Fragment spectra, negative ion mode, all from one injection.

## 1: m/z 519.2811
msms = [(59.0138, 100, "C2H3O2-"), (61.9883, 12), (161.0245, 12, "C9H5O3-"), (309.0404, 10), (135.0453, 8, "C8H7O2-"), (357.0618, 7), (399.2389, 7, "C21H35O7-"), (71.0138, 6, "C3H3O2-"), (307.0248, 6), (251.0345, 5), (101.0245, 5, "C4H5O3-"), (267.0305, 5), (281.0450, 4), (417.2495, 4, "C21H37O8-"), (133.0300, 4), (291.0297, 3), (459.2545, 3), (263.0332, 3)]
Best ion formula, uncertain: C25H43O11-. Estimated probability 0.84. Energy setting: 27.5.

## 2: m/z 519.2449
msms = [(145.0296, 100, "C9H5O2-"), (117.0347, 31, "C8H5O-"), (59.0138, 22, "C2H3O2-"), (163.0402, 12, "C9H7O3-"), (119.0503, 10, "C8H7O-"), (61.9883, 9), (475.2545, 9), (357.0610, 7), (109.0296, 6, "C6H5O2-"), (187.0401, 6, "C11H7O3-"), (71.0139, 6, "C3H3O2-"), (161.0243, 5, "C9H5O3-"), (101.0244, 5, "C4H5O3-"), (135.0452, 5, "C8H7O2-"), (143.0503, 5, "C10H7O-"), (146.0327, 4), (457.3329, 4), (73.0294, 3)]
Best ion formula, uncertain: C24H39O12-. Estimated probability 0.59. Energy setting: 27.5.

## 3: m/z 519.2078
msms = [(519.2078, 100, "C23H35O13- (precursor)"), (177.0921, 44, "C11H13O2-"), (59.0138, 31, "C2H3O2-"), (95.0503, 21, "C6H7O-"), (149.0607, 13, "C9H9O2-"), (83.0502, 11, "C5H7O-"), (71.0138, 10, "C3H3O2-"), (81.0346, 10, "C5H5O-"), (109.0660, 10, "C7H9O-"), (89.0245, 9, "C3H5O3-"), (135.0818, 8, "C9H11O-"), (221.0815, 7), (123.0453, 7, "C7H7O2-"), (101.0245, 6, "C4H5O3-"), (113.0248, 5, "C5H5O3-"), (85.0297, 5, "C4H5O2-"), (109.0296, 5, "C6H5O2-"), (237.0397, 5)]
Best ion formula, uncertain: C23H35O13-. Estimated probability 0.57. Energy setting: 27.5.

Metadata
Organism listed for the study: Perilla frutescens
Mass spectrometer: Q Exactive
Data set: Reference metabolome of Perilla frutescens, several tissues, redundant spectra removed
